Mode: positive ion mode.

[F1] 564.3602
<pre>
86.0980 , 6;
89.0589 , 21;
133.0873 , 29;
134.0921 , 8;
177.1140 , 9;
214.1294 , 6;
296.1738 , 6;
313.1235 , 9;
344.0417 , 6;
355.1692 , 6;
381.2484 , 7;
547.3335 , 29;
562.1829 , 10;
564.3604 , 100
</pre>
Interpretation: Best ion formula, uncertain: C24H54NO13+. A better scan would help confirm this. (p = 0.81). Elutes at 3.1 min.
Peaks:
m/z 89.0589 C4H9O2+
m/z 133.0873 C6H13O3+
m/z 547.3335 C24H51O13+ (loss of NH3)
m/z 564.3604 C24H54NO13+ (precursor)

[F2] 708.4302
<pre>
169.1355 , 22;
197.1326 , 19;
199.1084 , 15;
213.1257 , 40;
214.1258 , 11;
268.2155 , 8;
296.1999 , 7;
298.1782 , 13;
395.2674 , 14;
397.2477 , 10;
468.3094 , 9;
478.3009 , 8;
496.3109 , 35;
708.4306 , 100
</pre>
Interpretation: Best ion formula, uncertain: C34H58N7O9+. (p = 0.58). Elutes at 3.1 min.
Peaks:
m/z 197.1326 C15H17+
m/z 199.1084 C9H15N2O3+
m/z 268.2155 C13H26N5O+
m/z 296.1999 C20H26NO+
m/z 708.4306 C34H58N7O9+ (precursor)
Candidates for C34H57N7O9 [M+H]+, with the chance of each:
38% CC(C)C(NC(=O)C(NC(=O)C1CCCN1C(=O)C(N)C(C)O)C(C)C)C(=O)NC(C(=O)N1CCCC1C(=O)N1CCCC1C(=O)O)C(C)C
62% something else

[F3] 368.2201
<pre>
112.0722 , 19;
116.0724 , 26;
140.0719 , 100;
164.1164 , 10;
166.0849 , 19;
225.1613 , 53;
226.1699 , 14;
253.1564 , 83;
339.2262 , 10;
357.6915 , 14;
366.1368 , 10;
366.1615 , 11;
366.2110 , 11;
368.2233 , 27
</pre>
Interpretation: Best ion formula, uncertain: C18H30N3O5+. A better scan would help confirm this. (p = 0.74). Elutes at 3.1 min.
Peaks:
m/z 140.0719 C7H10NO2+
m/z 164.1164 C9H14N3+
m/z 166.0849 C9H12NO2+
m/z 253.1564 C13H21N2O3+

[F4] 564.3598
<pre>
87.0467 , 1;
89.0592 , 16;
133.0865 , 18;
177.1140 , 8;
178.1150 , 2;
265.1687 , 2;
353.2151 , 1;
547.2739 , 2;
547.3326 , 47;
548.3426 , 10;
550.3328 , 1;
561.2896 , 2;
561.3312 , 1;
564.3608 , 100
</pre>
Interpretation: [M+NH4]+ of C24H50O13, probably dodecaethylene glycol, OCCOCCOCCOCCOCCOCCOCCOCCOCCOCCOCCOCCO. Class: Organooxygen compounds. (p = 0.80). Elutes at 3.1 min.
Peaks:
m/z 89.0592 C4H9O2+
m/z 133.0865 C6H13O3+
m/z 547.3326 C24H51O13+ (loss of NH3)
m/z 564.3608 C24H54NO13+ (precursor)
Candidates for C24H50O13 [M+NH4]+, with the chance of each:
80% dodecaethylene glycol, OCCOCCOCCOCCOCCOCCOCCOCCOCCOCCOCCOCCO
20% something else

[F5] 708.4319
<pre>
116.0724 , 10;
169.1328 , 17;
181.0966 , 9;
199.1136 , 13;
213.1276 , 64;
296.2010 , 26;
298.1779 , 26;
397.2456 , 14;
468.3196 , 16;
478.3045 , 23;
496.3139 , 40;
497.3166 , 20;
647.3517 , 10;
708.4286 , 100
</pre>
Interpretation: Best ion formula, uncertain: C34H58N7O9+. A better scan would help confirm this. (p = 0.73). Elutes at 3.1 min.
Peaks:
m/z 169.1328 C9H17N2O+
m/z 181.0966 C9H13N2O2+
m/z 213.1276 C15H17O+
m/z 708.4286 C34H58N7O9+ (precursor)
Candidates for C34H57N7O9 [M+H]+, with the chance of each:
24% CC(C)C(NC(=O)C(NC(=O)C1CCCN1C(=O)C(N)C(C)O)C(C)C)C(=O)NC(C(=O)N1CCCC1C(=O)N1CCCC1C(=O)O)C(C)C
76% something else

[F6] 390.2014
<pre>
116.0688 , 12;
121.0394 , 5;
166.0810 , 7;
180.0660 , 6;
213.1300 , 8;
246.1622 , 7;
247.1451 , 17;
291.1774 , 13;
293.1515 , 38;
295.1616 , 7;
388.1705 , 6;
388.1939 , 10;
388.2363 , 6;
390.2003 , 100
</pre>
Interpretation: C18H29N3NaO5+; most likely C18H29N3O5 as [M+Na]+. No structure assigned. Class: Polypeptides. This ion alone may not settle the call. (p = 0.90). Elutes at 3.1 min.
Peaks:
m/z 116.0688 C5H10NO2+
m/z 121.0394 C6H5N2O+
m/z 166.0810 C4H12N3O4+
m/z 180.0660 C9H10NO3+
m/z 246.1622 C14H20N3O+
m/z 295.1616 C13H24N2NaO4+ (loss of C5H5NO)
m/z 390.2003 C18H29N3NaO5+ (precursor)

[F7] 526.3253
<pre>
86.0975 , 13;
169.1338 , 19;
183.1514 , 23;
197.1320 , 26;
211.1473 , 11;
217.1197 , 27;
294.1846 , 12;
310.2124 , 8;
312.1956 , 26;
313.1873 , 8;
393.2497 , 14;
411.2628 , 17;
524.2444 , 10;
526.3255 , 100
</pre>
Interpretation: C25H44N5O7+; most likely C25H43N5O7 as [M+H]+. No structure assigned. A better scan would help confirm this. (p = 0.81). Elutes at 3.1 min.
Peaks:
m/z 86.0975 C5H12N+
m/z 169.1338 C9H17N2O+
m/z 197.1320 C15H17+
m/z 211.1473 C16H19+
m/z 310.2124 C16H28N3O3+
m/z 313.1873 C14H25N4O4+
m/z 393.2497 C20H33N4O4+
m/z 526.3255 C25H44N5O7+ (precursor)

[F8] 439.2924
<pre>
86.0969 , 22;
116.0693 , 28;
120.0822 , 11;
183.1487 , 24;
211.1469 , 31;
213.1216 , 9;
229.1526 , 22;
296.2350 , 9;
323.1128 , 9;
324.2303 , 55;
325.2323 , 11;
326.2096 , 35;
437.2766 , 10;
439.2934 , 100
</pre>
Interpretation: C22H39N4O5+; most likely C22H38N4O5 as [M+H]+. No structure assigned. Class: Polypeptides. A better scan would help confirm this. (p = 0.89). Elutes at 3.1 min.
Peaks:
m/z 86.0969 C5H12N+
m/z 120.0822 C8H10N+
m/z 183.1487 C10H19N2O+
m/z 211.1469 C16H19+
m/z 213.1216 C10H17N2O3+
m/z 229.1526 C11H21N2O3+
m/z 439.2934 C22H39N4O5+ (precursor)
Candidates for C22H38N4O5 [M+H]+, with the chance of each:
6% CCC(C)C(N)C(=O)N1CCCC1C(=O)NC(CC(C)C)C(=O)N1CCCC1C(=O)O (in silico)
5% CC(C)CC(N)C(=O)N1CCCC1C(=O)NC(CC(C)C)C(=O)N1CCCC1C(=O)O (in silico)
3% CCC(C)C(NC(=O)C1CCCN1C(=O)C(N)CC(C)C)C(=O)N1CCCC1C(=O)O (in silico)
86% something else

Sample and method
Organism or sample type: Mus musculus
MS platform: maXis
Preparation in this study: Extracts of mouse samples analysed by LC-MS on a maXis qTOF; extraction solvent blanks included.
Model: MUP-uPA
Project: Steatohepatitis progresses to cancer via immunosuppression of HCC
Keywords: HCC, NAFLD, NASH
MassIVE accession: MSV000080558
